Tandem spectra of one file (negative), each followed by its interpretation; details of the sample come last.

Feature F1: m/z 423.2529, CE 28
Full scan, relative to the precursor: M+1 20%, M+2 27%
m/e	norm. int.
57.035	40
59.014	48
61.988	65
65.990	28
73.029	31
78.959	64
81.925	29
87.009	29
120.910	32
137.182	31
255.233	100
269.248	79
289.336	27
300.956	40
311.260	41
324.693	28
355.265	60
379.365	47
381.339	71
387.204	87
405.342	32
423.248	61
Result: The ion is C25H36NaO4-. This ion alone may not settle the call. It comes off at 6.7 min.

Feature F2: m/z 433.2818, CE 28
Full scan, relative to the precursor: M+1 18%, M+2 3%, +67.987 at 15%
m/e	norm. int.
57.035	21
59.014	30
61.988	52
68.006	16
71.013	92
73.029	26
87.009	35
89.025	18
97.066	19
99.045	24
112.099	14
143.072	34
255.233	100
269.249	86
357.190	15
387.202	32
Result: Low-mass fragments fit 143.072 C7H11O3-, 99.045 C5H7O2-, 97.066 C6H9O-, 87.009 C3H3O3-, 73.029 C3H5O2-, 59.014 C2H3O2-, 57.035 C3H5O-. Formula candidates: C23H37N4O4- (score 0.40, explains 77%). It comes off at 6.7 min.

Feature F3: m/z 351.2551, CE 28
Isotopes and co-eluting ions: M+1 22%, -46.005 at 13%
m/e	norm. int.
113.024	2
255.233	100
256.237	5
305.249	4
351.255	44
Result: Tentative composition C21H35O4-. This scan alone may not settle the call. Confidence 0.75. It comes off at 6.7 min.
Assigned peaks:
- m/z 255.233 C16H31O2- loss of C5H4O2
- m/z 351.255 precursor

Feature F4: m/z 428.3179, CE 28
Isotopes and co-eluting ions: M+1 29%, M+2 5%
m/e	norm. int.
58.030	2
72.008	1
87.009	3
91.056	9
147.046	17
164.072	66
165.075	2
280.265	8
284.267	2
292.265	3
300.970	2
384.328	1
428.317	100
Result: A weak lead: FA 18:1 amide of phenylalanine, C27H43NO3, [M-H]-. Confidence 0.63. It comes off at 6.7 min.
Assigned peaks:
- m/z 87.009 C3H3O3-
- m/z 91.056 C7H7-
- m/z 147.046 C9H7O2-
- m/z 164.072 C9H10NO2-
- m/z 280.265 C18H34NO- loss of C9H8O2
- m/z 292.265 C19H34NO- loss of C8H8O2
- m/z 428.317 precursor

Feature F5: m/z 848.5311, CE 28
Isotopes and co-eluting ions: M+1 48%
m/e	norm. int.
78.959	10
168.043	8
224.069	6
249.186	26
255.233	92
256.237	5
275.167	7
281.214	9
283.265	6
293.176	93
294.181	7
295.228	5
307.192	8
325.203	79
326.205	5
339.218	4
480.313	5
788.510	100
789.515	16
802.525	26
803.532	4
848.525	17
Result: Tentative composition C43H79NO13P-. Confidence 0.77. It comes off at 6.7 min.
Assigned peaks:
- m/z 78.959 O3P-
- m/z 168.043 C4H11NO4P-
- m/z 224.069 C7H15NO5P-
- m/z 249.186 C16H25O2-
- m/z 255.233 C16H31O2-
- m/z 275.167 C17H23O3-
- m/z 281.214 C17H29O3-
- m/z 283.265 C18H35O2-
- m/z 293.176 C17H25O4-
- m/z 295.228 C18H31O3-
- m/z 307.192 C18H27O4-
- m/z 325.203 C18H29O5-
- m/z 339.218 C19H31O5-
- m/z 788.510 C41H75NO11P- loss of C2H4O2
- m/z 802.525 C42H77NO11P- loss of CH2O2
- m/z 848.525 precursor

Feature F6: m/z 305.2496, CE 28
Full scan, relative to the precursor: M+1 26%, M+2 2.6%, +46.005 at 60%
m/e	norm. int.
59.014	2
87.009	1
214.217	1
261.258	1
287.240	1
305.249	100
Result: Ion C20H33O2-, likely [M-H]- of C20H34O2; structure open. Confidence 0.96. It comes off at 6.7 min.
Assigned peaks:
- m/z 59.014 C2H3O2-
- m/z 261.258 C19H33- loss of CO2
- m/z 305.249 precursor

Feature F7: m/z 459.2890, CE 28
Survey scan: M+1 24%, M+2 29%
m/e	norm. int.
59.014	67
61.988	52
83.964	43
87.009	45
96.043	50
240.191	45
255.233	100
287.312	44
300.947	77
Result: Tentative composition C25H44ClO5-. This ion alone may not settle the call. It comes off at 6.7 min.

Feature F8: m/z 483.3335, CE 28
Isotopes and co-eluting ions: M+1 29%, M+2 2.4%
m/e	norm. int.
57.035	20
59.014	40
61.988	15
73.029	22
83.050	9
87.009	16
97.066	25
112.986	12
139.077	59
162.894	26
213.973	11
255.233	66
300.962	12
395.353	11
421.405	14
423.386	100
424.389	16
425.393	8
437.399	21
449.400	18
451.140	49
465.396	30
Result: Low-mass fragments fit 139.077 C8H11O2-, 97.066 C6H9O-, 87.009 C3H3O3-, 59.014 C2H3O2-, 57.035 C3H5O-. It comes off at 6.7 min.

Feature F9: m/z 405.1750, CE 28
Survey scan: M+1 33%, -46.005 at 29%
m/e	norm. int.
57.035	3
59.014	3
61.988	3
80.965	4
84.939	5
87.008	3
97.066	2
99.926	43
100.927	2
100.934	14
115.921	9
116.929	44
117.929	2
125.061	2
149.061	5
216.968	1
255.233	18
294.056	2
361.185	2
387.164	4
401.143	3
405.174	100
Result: Neutral losses: H2O to 387.164. Low-mass fragments fit 125.061 C7H9O2-, 87.008 C3H3O3-, 59.014 C2H3O2-, 57.035 C3H5O-. It comes off at 6.7 min.

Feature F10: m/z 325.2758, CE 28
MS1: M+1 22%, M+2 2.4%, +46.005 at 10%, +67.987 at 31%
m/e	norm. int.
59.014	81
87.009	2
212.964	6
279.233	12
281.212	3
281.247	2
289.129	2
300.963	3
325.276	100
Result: Ion C20H37O3-, likely [M-H]- of C20H38O3; structure open. Confidence 0.88. It comes off at 6.7 min.
Assigned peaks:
- m/z 59.014 C2H3O2-
- m/z 279.233 C18H31O2- loss of C2H6O
- m/z 325.276 precursor

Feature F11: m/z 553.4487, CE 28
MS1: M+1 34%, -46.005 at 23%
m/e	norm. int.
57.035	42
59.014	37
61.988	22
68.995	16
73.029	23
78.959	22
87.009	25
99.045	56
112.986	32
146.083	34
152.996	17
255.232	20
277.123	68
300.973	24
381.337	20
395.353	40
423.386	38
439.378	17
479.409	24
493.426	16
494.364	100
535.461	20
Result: Tentative composition C33H61O6-. It comes off at 6.7 min.

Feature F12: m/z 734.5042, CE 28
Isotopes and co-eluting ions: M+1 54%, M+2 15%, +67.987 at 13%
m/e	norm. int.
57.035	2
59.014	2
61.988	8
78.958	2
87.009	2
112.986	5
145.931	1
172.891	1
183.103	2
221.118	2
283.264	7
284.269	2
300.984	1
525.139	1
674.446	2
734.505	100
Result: Low-mass fragments fit 87.009 C3H3O3-, 59.014 C2H3O2-, 57.035 C3H5O-. It comes off at 6.8 min.

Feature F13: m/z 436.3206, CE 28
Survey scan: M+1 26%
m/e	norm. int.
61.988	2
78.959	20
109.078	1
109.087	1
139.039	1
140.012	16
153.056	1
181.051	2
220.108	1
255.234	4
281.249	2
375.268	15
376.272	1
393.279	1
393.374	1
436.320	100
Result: Formula candidates: C22H47NO5P- (score 0.69, explains 83%). If C22H47NO5P-: peaks explained: 393.279 C20H42O5P-, 375.268 C20H40O4P-, 281.249 C18H33O2-, 255.234 C16H31O2-, 140.012 C2H7NO4P-, 78.959 O3P-. It comes off at 6.8 min.

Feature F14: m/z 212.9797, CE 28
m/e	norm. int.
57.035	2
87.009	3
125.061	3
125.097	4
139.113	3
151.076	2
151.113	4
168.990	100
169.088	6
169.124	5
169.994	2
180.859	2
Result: Likely PFBA, O=C(O)C(F)(F)C(F)(F)C(F)(F)F or a close isomer (C4HF7O2, [M-H]-). Likely class: Alkyl halides. Confidence 0.85. The spectrum may be mixed. It comes off at 6.8 min.
Structure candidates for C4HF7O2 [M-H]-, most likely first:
- PFBA, O=C(O)C(F)(F)C(F)(F)C(F)(F)F 49%
- something else 51%
Assigned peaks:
- m/z 168.990 C3F7- loss of CO2

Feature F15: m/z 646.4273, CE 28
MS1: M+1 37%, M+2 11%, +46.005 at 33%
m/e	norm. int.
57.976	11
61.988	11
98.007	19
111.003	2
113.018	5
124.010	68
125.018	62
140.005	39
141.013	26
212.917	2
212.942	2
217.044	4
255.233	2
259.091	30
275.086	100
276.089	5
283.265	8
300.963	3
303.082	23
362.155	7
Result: Formula candidates: C36H60N3O5S- (score 0.09, explains 94%). It comes off at 6.8 min.

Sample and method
Source: Mus musculus
Mass spectrometer: Thermo Q Exactive HF hybrid Orbitrap
Material: liver
Medium: standard chow diet
Title: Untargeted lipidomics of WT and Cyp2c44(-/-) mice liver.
